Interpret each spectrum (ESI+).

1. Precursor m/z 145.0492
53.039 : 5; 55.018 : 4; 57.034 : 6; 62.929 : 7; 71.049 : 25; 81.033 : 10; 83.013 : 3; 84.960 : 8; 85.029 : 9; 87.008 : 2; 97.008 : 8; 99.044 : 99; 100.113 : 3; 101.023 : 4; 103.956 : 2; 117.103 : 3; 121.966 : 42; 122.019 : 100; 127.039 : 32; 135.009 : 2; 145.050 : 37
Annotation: Ion formula C6H9O4+; adduct and structure open. Elutes at 495 s.
Peaks:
- m/z 53.039 C4H5+ (loss of C2H4O4)
- m/z 57.034 C3H5O+ (loss of C3H4O3)
- m/z 71.049 C4H7O+ (loss of C2H2O3)
- m/z 81.033 C5H5O+ (loss of CH2O2 + H2O)
- m/z 85.029 C4H5O2+ (loss of C2H4O2)
- m/z 99.044 C5H7O2+ (loss of CH2O2)
- m/z 101.023 C4H5O3+ (loss of C2H4O)
- m/z 127.039 C6H7O3+ (loss of H2O)
- m/z 145.050 C6H9O4+ (precursor)

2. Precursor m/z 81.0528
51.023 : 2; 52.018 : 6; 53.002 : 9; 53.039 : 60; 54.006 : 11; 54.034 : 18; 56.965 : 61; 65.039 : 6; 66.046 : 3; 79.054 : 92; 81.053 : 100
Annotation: Unassigned. Elutes at 497 s.

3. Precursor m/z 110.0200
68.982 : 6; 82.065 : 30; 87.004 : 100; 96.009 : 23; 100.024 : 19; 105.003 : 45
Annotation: Probably not a sample metabolite as such: magnesium adduct ion, MgC2H4N3O+. This scan alone may not settle the call. Elutes at 497 s.

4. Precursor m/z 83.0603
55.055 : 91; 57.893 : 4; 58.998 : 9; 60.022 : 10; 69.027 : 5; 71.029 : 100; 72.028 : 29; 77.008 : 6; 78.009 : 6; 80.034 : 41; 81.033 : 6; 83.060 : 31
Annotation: Best ion formula, uncertain: C4H7N2+. Possibly formed in the source. Elutes at 498 s.

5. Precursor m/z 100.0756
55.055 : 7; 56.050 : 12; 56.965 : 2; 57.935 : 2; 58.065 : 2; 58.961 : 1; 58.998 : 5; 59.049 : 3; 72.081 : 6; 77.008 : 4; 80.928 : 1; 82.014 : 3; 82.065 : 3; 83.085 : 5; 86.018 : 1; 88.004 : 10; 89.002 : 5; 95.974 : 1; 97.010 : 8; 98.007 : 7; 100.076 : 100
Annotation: Ion formula C5H10NO+; adduct and structure open. Elutes at 498 s.

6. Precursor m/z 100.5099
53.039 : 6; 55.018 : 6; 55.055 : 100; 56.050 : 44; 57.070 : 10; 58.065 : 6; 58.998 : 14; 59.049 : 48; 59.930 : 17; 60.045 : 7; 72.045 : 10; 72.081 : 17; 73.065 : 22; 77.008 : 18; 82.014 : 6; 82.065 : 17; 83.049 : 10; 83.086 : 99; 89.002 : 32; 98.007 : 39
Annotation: Unknown. Elutes at 498 s.

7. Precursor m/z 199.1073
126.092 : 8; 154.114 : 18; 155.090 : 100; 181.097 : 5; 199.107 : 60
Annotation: Best ion formula, uncertain: C9H15N2O3+. This ion alone may not settle the call. Much of the strong signal is not assigned to this ion. Elutes at 498 s.

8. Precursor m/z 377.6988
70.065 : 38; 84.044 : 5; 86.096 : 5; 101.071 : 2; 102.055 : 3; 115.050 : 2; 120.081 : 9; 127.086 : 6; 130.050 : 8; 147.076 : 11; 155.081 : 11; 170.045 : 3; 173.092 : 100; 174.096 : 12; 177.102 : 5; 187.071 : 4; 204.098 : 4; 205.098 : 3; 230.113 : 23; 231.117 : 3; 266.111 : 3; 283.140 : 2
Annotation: Low-mass fragments fit 173.092 C7H13N2O3+, 155.081 C7H11N2O2+, 147.076 C5H11N2O3+, 130.050 C5H8NO3+, 127.086 C6H11N2O+, 120.081 C8H10N+, 86.096 C5H12N+, 70.065 C4H8N+. Commonly read as 70.065 (proline immonium), though other structures fit. Elutes at 499 s.

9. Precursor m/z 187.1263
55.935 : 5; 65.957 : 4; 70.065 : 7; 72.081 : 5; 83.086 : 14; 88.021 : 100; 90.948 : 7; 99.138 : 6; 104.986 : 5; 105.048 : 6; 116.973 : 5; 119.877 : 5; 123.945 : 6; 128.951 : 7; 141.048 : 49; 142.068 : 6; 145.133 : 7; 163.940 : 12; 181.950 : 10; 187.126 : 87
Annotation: Tentatively 3-cyclohexyl-1,1-dimethylthiourea, CN(C)C(=S)NC1CCCCC1 (C9H18N2S, [M+H]+). This scan alone may not settle the call. Elutes at 500 s.
Chance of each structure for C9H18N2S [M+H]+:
- 3-cyclohexyl-1,1-dimethylthiourea, CN(C)C(=S)NC1CCCCC1: 0.53
- none of these: 0.47
Peaks:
- m/z 70.065 C4H8N+ (loss of C5H11NS)
- m/z 72.081 C4H10N+ (loss of C5H9NS)
- m/z 83.086 C6H11+ (loss of C3H8N2S)
- m/z 88.021 C3H6NS+ (loss of C6H13N)
- m/z 105.048 C3H9N2S+ (loss of C6H10)
- m/z 142.068 C7H12NS+ (loss of C2H7N)
- m/z 187.126 C9H19N2S+ (precursor)

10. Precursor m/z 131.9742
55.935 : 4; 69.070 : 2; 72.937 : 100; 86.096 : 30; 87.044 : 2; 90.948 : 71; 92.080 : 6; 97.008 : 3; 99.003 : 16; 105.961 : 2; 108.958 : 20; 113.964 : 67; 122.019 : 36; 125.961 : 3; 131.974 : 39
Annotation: Probably not a sample metabolite as such: iron adduct ion, FeC2H6NO2+. Elutes at 500 s.

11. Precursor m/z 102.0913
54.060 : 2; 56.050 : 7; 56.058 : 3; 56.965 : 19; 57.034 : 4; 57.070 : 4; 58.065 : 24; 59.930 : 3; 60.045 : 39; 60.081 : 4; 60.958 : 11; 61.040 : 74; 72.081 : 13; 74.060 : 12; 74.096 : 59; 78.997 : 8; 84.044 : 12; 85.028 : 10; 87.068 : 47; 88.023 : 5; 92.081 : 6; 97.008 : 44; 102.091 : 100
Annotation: Ion formula C5H12NO+; adduct and structure open. Elutes at 501 s.
Peaks:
- m/z 56.050 C3H6N+ (loss of C2H6O)
- m/z 57.034 C3H5O+ (loss of C2H7N)
- m/z 57.070 C4H9+ (loss of CH3NO)
- m/z 58.065 C3H8N+ (loss of C2H4O)
- m/z 60.045 C2H6NO+ (loss of C3H6)
- m/z 60.081 C3H10N+ (loss of C2H2O)
- m/z 72.081 C4H10N+ (loss of CH2O)
- m/z 74.060 C3H8NO+ (loss of C2H4)
- m/z 74.096 C4H12N+ (loss of CO)
- m/z 102.091 C5H12NO+ (precursor)

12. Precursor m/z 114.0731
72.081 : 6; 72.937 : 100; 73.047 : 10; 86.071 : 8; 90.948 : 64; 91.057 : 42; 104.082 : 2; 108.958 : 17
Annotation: No confident match or formula. Elutes at 502 s.

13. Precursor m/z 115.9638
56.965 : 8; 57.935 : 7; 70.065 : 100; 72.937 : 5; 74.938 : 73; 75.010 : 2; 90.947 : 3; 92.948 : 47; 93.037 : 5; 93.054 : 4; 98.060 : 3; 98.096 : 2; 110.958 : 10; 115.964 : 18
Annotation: Probably not a sample metabolite as such: nickel adduct ion, NiC2H4NO+. This scan alone may not settle the call. Elutes at 503 s.

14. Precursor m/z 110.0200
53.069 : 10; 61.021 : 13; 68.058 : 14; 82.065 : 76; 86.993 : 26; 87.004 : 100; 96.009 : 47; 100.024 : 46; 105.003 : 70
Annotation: Probably not a sample metabolite as such: magnesium adduct ion, MgC2H4N3O+. This scan alone may not settle the call. Elutes at 503 s.

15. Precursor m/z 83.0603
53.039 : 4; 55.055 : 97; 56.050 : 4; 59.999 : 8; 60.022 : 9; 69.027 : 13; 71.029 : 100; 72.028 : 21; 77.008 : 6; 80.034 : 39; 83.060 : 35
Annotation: Likely formula C4H6N2 ([M+H]+, ion C4H7N2+). Elutes at 505 s.

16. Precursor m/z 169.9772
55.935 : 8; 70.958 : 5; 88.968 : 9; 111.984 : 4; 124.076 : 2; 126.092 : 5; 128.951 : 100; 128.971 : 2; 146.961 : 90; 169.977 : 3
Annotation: Likely inorganic or metal-containing ion. Elutes at 505 s.

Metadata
Organism or sample type: Homo sapiens
Method: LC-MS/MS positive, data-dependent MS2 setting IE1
Material: saliva
Dataset: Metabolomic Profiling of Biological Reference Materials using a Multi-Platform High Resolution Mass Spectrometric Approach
Keywords: Metabolomics, Biofluid
Repository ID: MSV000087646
